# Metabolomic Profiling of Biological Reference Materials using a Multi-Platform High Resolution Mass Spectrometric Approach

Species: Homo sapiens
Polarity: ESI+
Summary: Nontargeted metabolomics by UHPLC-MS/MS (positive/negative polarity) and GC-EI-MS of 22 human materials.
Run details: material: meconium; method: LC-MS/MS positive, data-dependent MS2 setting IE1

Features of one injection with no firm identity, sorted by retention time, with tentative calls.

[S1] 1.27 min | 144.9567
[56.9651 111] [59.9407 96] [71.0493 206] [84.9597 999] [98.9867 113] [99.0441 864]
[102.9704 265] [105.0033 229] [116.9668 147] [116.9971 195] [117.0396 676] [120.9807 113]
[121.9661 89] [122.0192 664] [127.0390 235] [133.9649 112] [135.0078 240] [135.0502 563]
Unassigned.

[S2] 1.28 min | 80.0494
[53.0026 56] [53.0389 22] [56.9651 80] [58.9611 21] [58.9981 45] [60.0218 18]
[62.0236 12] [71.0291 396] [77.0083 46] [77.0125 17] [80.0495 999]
Best ion formula, uncertain: C5H6N+. The call may need more than this one scan.

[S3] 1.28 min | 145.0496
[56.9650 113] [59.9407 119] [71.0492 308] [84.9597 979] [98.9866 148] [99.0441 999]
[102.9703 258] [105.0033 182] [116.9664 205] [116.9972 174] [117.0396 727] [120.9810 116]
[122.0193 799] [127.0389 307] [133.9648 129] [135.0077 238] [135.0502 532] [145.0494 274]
Ion formula C6H9O4+; adduct and structure open. Some main peaks are unassigned, so the spectrum may be mixed.

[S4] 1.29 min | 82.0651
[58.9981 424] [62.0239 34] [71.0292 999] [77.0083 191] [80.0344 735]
Ion formula C5H8N+; adduct and structure open. This ion alone may not settle the call. Some main peaks are unassigned, so the spectrum may be mixed.

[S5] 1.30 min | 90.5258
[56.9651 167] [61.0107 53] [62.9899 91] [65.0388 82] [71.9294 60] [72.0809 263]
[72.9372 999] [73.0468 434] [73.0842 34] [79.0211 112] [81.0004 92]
Unknown.

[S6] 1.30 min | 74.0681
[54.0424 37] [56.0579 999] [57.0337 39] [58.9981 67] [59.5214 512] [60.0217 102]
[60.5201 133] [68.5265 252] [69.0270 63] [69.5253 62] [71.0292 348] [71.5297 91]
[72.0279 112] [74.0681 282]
Ion formula C4H9O+; adduct and structure open. What was isolated is the M+1 isotope of that ion.

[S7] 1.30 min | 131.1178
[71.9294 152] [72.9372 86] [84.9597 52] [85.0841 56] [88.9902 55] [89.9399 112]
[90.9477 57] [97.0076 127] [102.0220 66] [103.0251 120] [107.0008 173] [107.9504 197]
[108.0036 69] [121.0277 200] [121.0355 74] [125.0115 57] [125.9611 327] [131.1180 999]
Best ion formula, uncertain: C6H15N2O+. Some main peaks are unassigned, so the spectrum may be mixed.

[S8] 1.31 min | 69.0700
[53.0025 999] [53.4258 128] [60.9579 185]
Best ion formula, uncertain: C5H9+. This ion alone may not settle the call.

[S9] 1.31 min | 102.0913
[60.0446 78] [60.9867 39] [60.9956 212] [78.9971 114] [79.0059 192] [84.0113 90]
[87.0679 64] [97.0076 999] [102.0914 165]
Best ion formula, uncertain: C5H12NO+. This ion alone may not settle the call. Some main peaks are unassigned, so the spectrum may be mixed.

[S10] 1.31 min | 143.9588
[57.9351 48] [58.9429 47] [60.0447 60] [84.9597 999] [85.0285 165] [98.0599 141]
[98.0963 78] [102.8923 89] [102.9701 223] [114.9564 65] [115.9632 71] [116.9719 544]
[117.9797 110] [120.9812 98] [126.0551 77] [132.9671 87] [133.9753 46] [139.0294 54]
Reads as inorganic or metal-containing ion.

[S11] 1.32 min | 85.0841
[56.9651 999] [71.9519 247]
Best ion formula, uncertain: C5H10N+. What was isolated is the M+1 isotope of that ion.

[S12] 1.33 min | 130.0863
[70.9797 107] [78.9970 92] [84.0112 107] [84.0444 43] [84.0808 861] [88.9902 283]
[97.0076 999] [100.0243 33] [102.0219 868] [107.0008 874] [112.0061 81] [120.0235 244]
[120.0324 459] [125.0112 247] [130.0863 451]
Ion formula C6H12NO2+; adduct and structure open. Some main peaks are unassigned, so the spectrum may be mixed.

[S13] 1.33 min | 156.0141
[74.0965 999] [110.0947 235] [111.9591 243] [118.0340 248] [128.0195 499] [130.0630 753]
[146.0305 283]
Reads as magnesium adduct ion (MgC4H6NO4+). This scan alone may not settle the call.

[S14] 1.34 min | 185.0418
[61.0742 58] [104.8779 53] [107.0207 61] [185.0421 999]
Best ion formula, uncertain: C6H10NaO5+. This ion alone may not settle the call.

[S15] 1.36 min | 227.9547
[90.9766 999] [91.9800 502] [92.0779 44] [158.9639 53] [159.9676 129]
Reads as inorganic or metal-containing ion.

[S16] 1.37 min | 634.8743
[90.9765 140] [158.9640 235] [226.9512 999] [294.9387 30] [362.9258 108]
Reads as inorganic or metal-containing ion.

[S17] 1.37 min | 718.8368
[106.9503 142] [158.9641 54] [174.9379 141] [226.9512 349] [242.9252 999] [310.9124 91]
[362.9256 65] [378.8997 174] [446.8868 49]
Reads as salt cluster ion (C10H10O20Na10K+).

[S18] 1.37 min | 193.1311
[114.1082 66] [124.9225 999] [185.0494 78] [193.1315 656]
Ion formula C9H18N2NaO+; adduct and structure open. This ion alone may not settle the call. Some main peaks are unassigned, so the spectrum may be mixed.

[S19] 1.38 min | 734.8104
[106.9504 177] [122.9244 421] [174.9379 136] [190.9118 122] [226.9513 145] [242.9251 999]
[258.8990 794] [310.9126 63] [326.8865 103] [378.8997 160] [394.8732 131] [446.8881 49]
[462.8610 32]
Reads as salt cluster ion (C10O10F15Na4K2+).

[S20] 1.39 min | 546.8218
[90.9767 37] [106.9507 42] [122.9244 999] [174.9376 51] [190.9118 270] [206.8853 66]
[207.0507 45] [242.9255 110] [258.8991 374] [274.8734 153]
Reads as inorganic or metal-containing ion.

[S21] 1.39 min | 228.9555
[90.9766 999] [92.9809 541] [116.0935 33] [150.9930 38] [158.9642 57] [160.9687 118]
Reads as inorganic or metal-containing ion.

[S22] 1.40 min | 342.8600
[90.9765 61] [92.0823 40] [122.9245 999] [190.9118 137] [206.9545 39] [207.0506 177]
Reads as inorganic or metal-containing ion.

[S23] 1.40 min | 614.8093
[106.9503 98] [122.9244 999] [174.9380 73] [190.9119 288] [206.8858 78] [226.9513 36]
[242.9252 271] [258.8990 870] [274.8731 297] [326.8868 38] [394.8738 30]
Reads as inorganic or metal-containing ion.

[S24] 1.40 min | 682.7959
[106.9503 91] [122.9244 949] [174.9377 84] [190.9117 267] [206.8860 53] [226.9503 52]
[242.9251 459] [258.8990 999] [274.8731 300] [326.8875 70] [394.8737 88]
Reads as inorganic or metal-containing ion.

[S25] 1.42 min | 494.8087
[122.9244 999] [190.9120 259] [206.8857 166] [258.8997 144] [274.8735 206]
Reads as inorganic or metal-containing ion.
